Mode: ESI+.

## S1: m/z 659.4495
intense at m/z 659.4493 [precursor].
moderate at m/z 573.4144 403.2095 [C21H32NaO6+] 347.1830 [C18H28NaO5+] 223.1304 [C11H20NaO3+] 193.1198 [C10H18NaO2+] 177.0886 [C9H14NaO2+].
faint at m/z 317.1727 [C17H26NaO4+] 313.2741 [C19H37O3+] 295.1901 [C17H27O4+] 265.1764 [C14H26NaO3+] 261.1458 [C14H22NaO3+] 207.0984 [C10H16NaO3+].
What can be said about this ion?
Tentative composition C37H64NaO8+. Observed at 8.1 min.

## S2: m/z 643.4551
intense at m/z 643.4554 [precursor].
moderate at m/z 595.3803 387.2148 [C21H32NaO5+] 333.2026 [C18H30NaO4+] 331.1877 [C18H28NaO4+].
faint at m/z 625.4501 389.2281 383.9555 365.1344 313.2733 [C19H37O3+] 313.1724 296.2418 135.0811 [C9H11O+] 95.0862 [C7H11+] 82.9252 69.0705 [C5H9+].
What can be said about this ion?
Tentative composition C37H64NaO7+. Observed at 8.3 min.

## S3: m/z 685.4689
intense at m/z 685.4626 [precursor].
moderate at m/z 667.4558 [C39H64NaO7+ loss of H2O] 639.4251 [C37H60NaO7+ loss of C2H6O] 599.3912 [C34H56NaO7+ loss of C5H10O] 597.3760 [C34H54NaO7+ loss of C5H12O] 559.3600 [C31H52NaO7+ loss of C8H14O] 447.2723 405.2250 [C21H34NaO6+] 403.2108 389.2311 375.2508 [C21H36NaO4+] 349.1978 [C18H30NaO5+] 319.2243 [C18H32NaO3+] 317.2094 [C18H30NaO3+].
faint at m/z 557.3803 [C32H54NaO6+ loss of C7H12O2] 445.2556 [C24H38NaO6+] 373.2353 [C21H34NaO4+] 333.2033 [C18H30NaO4+].
What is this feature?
Tentative composition C39H66NaO8+. Another ion of the same compound would help confirm this. Observed at 8.3 min.

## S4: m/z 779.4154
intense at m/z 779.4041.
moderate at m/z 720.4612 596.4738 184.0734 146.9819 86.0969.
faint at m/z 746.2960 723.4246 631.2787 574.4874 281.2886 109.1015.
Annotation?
Low-mass fragments fit 109.1015 C8H13+, 86.0969 C5H12N+. Observed at 8.4 min.

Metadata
Organism or sample type: Coreopsis lanceolata
Mass spectrometer: Orbitrap Fusion
This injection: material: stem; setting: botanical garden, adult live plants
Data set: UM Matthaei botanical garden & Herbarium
